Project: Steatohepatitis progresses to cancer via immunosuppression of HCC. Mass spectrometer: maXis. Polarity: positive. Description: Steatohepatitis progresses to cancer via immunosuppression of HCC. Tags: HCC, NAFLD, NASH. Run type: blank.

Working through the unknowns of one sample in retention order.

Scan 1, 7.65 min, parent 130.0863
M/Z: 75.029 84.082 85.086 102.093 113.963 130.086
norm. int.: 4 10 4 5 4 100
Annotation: C6H12NO2+; most likely C6H11NO2 as [M+H]+. No structure assigned.

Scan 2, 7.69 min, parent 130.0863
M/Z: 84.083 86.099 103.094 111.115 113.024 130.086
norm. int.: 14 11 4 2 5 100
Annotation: The ion is C6H12NO2+.

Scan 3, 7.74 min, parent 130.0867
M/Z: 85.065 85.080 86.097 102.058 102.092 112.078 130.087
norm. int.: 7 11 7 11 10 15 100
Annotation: C6H12NO2+; most likely C6H11NO2 as [M+H]+. No structure assigned.

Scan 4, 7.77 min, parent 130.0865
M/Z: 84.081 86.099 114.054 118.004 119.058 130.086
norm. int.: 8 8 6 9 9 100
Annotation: C6H12NO2+; most likely C6H11NO2 as [M+H]+. No structure assigned.

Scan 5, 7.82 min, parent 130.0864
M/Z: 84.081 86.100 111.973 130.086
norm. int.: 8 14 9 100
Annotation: C6H12NO2+; most likely C6H11NO2 as [M+H]+. No structure assigned.

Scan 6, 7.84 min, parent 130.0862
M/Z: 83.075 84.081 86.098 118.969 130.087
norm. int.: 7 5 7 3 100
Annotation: C6H12NO2+; most likely C6H11NO2 as [M+H]+. No structure assigned.

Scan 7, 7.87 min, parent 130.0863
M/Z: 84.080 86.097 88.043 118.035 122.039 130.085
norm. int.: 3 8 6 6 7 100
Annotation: C6H12NO2+; most likely C6H11NO2 as [M+H]+. No structure assigned.

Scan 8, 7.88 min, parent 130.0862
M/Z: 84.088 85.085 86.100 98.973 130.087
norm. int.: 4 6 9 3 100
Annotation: The ion is C6H12NO2+.

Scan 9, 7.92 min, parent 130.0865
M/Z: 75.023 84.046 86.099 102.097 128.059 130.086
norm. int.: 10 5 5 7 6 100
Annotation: C6H12NO2+; most likely C6H11NO2 as [M+H]+. No structure assigned.

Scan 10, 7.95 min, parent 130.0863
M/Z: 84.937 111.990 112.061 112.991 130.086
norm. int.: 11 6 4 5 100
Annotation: Tentative composition C6H12NO2+.

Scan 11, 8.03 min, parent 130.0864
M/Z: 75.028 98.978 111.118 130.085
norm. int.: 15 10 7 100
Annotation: Tentative composition C6H12NO2+.

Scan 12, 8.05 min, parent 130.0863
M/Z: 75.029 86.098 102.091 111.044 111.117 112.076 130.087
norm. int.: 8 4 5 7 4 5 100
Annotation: Tentative composition C6H12NO2+.

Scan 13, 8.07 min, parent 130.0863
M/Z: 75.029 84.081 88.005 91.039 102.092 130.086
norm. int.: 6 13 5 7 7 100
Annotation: C6H12NO2+; most likely C6H11NO2 as [M+H]+. No structure assigned.
Fragment ions: m/z 130.086 C6H12NO2+ (precursor) | m/z 102.092 C5H12NO+ (CO lost) | m/z 84.081 C5H10N+ (CH2O2 lost)

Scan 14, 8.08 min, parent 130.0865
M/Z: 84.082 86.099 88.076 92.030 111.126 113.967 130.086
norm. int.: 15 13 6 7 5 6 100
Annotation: The ion is C6H12NO2+.

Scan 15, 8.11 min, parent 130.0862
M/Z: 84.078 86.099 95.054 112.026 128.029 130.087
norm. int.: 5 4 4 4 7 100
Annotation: The ion is C6H12NO2+.

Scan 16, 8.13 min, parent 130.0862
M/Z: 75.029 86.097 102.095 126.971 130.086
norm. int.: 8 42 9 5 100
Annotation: C6H12NO2+; most likely C6H11NO2 as [M+H]+. No structure assigned.
Fragment ions: m/z 130.086 C6H12NO2+ (precursor) | m/z 86.097 C5H12N+ (CO2 lost)

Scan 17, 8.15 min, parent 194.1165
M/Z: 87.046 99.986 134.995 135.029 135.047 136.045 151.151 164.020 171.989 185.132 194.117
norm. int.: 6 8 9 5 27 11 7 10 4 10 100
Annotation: Tentative composition C11H16NO2+. This scan alone may not settle the call.

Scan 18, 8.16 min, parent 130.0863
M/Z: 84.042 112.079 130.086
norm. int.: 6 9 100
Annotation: Tentative composition C6H12NO2+. This scan alone may not settle the call.

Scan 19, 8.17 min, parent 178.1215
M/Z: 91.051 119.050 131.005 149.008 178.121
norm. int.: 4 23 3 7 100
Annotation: Tentative composition C11H16NO+.
Fragment ions: m/z 178.121 C11H16NO+ (precursor) | m/z 119.050 C8H7O+ (C3H9N lost)

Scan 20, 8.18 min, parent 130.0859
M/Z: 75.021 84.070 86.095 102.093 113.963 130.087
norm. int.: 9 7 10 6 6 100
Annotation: The ion is C6H12NO2+.

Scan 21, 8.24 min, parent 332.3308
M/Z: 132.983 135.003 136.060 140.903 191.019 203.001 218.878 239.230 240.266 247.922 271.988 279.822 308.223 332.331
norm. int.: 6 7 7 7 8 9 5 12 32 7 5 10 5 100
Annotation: Benzyl-dimethyl-tetradecylammonium, CCCCCCCCCCCCCC[N+](C)(C)Cc1ccccc1 or a close isomer (C23H42N, [M]+).

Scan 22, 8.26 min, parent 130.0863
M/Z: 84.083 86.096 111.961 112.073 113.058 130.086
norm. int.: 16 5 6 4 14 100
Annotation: C6H12NO2+; most likely C6H11NO2 as [M+H]+. No structure assigned.

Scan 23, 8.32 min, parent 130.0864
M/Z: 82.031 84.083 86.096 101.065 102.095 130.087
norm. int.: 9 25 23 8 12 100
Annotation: C6H12NO2+; most likely C6H11NO2 as [M+H]+. No structure assigned.

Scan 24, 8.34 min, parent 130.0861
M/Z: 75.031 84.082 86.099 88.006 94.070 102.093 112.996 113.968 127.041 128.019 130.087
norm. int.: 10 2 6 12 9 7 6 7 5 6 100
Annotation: Tentative composition C6H12NO2+.

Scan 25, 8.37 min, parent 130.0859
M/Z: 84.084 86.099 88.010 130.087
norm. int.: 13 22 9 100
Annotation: The ion is C6H12NO2+.

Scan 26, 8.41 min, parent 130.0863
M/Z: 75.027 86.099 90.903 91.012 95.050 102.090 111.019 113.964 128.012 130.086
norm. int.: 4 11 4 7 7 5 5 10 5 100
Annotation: Tentative composition C6H12NO2+.

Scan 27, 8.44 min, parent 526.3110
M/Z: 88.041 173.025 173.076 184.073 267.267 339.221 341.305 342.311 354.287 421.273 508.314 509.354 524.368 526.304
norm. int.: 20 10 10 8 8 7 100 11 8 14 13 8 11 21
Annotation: Tentative composition C24H49NO9P+.
Fragment ions: m/z 421.273 C21H42O6P+ | m/z 341.305 C21H41O3+ | m/z 267.267 C18H35O+ | m/z 184.073 C5H15NO4P+

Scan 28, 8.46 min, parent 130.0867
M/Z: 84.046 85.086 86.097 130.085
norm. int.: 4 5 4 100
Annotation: C6H12NO2+; most likely C6H11NO2 as [M+H]+. No structure assigned.
Fragment ions: m/z 130.085 C6H12NO2+ (precursor) | m/z 86.097 C5H12N+ (CO2 lost) | m/z 84.046 C4H6NO+ (C2H6O lost)
Possible structures for C6H11NO2 [M+H]+ (probability): cyclopropyl(ethyl)carbamic acid, CCN(C(=O)O)C1CC1, p=0.26 | 4-ethoxy-1-methylazetidin-2-one, CCOC1CC(=O)N1C, p=0.04 | CC(O)CCCN=C=O (in silico), p=0.04 | 4-propan-2-yl-1,3-oxazolidin-2-one, CC(C)C1COC(=O)N1, p=0.03 | 5-propan-2-yl-1,3-oxazolidin-2-one, CC(C)C1CNC(=O)O1, p=0.03 | something else, p=0.60

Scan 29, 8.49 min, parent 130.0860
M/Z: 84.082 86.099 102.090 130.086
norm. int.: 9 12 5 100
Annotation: C6H12NO2+; most likely C6H11NO2 as [M+H]+. No structure assigned.
Fragment ions: m/z 130.086 C6H12NO2+ (precursor) | m/z 102.090 C5H12NO+ (CO lost) | m/z 84.082 C5H10N+ (CH2O2 lost)
